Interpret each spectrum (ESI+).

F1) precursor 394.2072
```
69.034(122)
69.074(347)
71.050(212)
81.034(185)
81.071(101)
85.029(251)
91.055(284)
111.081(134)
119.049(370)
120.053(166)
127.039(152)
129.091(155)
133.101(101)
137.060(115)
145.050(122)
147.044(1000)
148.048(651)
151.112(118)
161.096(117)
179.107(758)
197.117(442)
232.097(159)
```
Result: Best ion formula, uncertain: C17H32NO9+. Confidence 0.82. CE 27.5.
Assigned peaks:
  69.034 C4H5O+
  71.050 C4H7O+
  81.034 C5H5O+
  81.071 C6H9+
  85.029 C4H5O2+
  91.055 C7H7+
  111.081 C7H11O+
  119.049 C8H7O+
  127.039 C6H7O3+
  129.091 C7H13O2+
  133.101 C10H13+
  137.060 C8H9O2+
  145.050 C6H9O4+
  147.044 C9H7O2+
  151.112 C10H15O+
  161.096 C11H13O+
  179.107 C11H15O2+
  197.117 C11H17O3+

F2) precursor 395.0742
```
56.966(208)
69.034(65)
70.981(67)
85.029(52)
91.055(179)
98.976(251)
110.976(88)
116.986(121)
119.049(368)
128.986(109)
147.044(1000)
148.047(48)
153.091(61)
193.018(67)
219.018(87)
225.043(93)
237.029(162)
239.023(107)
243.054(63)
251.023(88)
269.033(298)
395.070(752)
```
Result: Fragments with one fitting formula: 91.055 C7H7+, 85.029 C4H5O2+. CE 27.5.

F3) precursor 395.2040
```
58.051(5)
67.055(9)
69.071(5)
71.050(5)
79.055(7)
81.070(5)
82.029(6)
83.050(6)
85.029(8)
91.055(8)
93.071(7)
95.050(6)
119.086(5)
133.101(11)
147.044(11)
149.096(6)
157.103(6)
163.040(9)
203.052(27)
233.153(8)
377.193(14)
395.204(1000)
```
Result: Fragments with one fitting formula: 149.096 C10H13O+, 133.101 C10H13+, 119.086 C9H11+, 95.050 C6H7O+, 93.071 C7H9+, 91.055 C7H7+, 85.029 C4H5O2+, 83.050 C5H7O+, 82.029 C4H4NO+, 81.070 C6H9+, 79.055 C6H7+, 69.071 C5H9+. CE 27.5.

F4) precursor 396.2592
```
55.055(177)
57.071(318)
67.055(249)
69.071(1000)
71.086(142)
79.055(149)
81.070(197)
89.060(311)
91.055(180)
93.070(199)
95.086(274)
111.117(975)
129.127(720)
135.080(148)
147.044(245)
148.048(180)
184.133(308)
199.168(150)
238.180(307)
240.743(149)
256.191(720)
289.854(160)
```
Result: Best ion formula, uncertain: C18H38NO8+. Confidence 0.60. CE 27.5.
Assigned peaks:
  55.055 C4H7+
  57.071 C4H9+
  67.055 C5H7+
  69.071 C5H9+
  71.086 C5H11+
  79.055 C6H7+
  81.070 C6H9+
  89.060 C4H9O2+
  91.055 C7H7+
  93.070 C7H9+
  95.086 C7H11+
  111.117 C8H15+
  129.127 C8H17O+
  135.080 C9H11O+
  147.044 C9H7O2+
  184.133 C10H18NO2+

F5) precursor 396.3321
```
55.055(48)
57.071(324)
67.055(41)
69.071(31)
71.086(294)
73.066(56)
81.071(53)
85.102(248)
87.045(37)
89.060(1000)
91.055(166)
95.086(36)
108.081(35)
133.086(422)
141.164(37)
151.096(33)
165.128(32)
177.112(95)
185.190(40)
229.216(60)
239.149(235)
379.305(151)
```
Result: Tentatively 2-[2-[2-[2-(2-decoxyethoxy)ethoxy]ethoxy]ethoxy]ethanol, CCCCCCCCCCOCCOCCOCCOCCOCCO or a related isomer (C20H42O6, [M+NH4]+). Confidence 0.51. CE 27.5.
Candidates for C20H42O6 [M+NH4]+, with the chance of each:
  2-[2-[2-[2-(2-decoxyethoxy)ethoxy]ethoxy]ethoxy]ethanol, CCCCCCCCCCOCCOCCOCCOCCOCCO: 51%
  CCCCC(C)CCCCOCCOCCOCCOCCOCCO: 6%
  CCCCCCC(C)CCOCCOCCOCCOCCOCCO: 5%
  CC(C)CCCCCCCOCCOCCOCCOCCOCCO: 4%
  CCCCCC(C)CCCOCCOCCOCCOCCOCCO: 4%
  not listed: 30%
Assigned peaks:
  55.055 C4H7+
  57.071 C4H9+
  67.055 C5H7+
  71.086 C5H11+
  73.066 C4H9O+
  81.071 C6H9+
  85.102 C6H13+
  89.060 C4H9O2+
  91.055 C7H7+
  133.086 C6H13O3+
  177.112 C8H17O4+
  185.190 C12H25O+
  239.149 C10H23O6+
  379.305 C20H43O6+ (loss of NH3)

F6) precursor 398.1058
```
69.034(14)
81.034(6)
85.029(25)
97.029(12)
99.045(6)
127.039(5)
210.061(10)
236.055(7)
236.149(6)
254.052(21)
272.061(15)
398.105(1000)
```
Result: Fragments with one fitting formula: 127.039 C6H7O3+, 99.045 C5H7O2+, 97.029 C5H5O2+, 85.029 C4H5O2+, 69.034 C4H5O+. CE 27.5.

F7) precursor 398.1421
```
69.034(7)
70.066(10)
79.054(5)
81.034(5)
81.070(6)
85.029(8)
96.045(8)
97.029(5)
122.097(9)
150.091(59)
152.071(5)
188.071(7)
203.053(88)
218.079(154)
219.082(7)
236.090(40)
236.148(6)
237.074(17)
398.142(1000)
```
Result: Tentatively Simmondsin, COC1CC(OC2OC(CO)C(O)C(O)C2O)C(=CC#N)C(O)C1OC or a related isomer (C16H25NO9, [M+Na]+). Confidence 0.56. CE 27.5.
Candidates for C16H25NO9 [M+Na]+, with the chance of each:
  Simmondsin, COC1CC(OC2OC(CO)C(O)C(O)C2O)C(=CC#N)C(O)C1OC: 56%
  COC1CC(OC2OC(CO)C(O)C(O)C2O)C(CC#N)=C(O)C1OC: 18%
  not listed: 26%
Assigned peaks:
  69.034 C4H5O+
  70.066 C4H8N+
  85.029 C4H5O2+
  96.045 C5H6NO+
  122.097 C8H12N+
  150.091 C9H12NO+
  188.071 C11H10NO2+
  203.053 C6H12NaO6+
  218.079 C10H13NNaO3+
  236.090 C10H15NNaO4+
  237.074 C10H14NaO5+
  398.142 C16H25NNaO9+ (precursor)

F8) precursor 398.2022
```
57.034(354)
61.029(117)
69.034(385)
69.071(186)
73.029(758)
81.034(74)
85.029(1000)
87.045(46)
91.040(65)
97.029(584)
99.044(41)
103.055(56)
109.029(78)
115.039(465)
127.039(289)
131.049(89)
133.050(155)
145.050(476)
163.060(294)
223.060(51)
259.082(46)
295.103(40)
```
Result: Tentatively C=C(C)CCOC1OC(COC2OCC(O)C(O)C2O)C(O)C(O)C1O or a related isomer (C16H28O10, [M+NH4]+). Confidence 0.52. CE 27.5.
Assigned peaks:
  57.034 C3H5O+
  61.029 C2H5O2+
  69.034 C4H5O+
  69.071 C5H9+
  73.029 C3H5O2+
  81.034 C5H5O+
  85.029 C4H5O2+
  87.045 C4H7O2+
  91.040 C3H7O3+
  97.029 C5H5O2+
  99.044 C5H7O2+
  103.055 C8H7+
  109.029 C6H5O2+
  115.039 C5H7O3+
  127.039 C6H7O3+
  131.049 C9H7O+
  133.050 C5H9O4+
  145.050 C6H9O4+
  163.060 C6H11O5+
  295.103 C11H19O9+

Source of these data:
Source given for the study: Lygodium japonicum
Acquired on: Q Exactive
Project: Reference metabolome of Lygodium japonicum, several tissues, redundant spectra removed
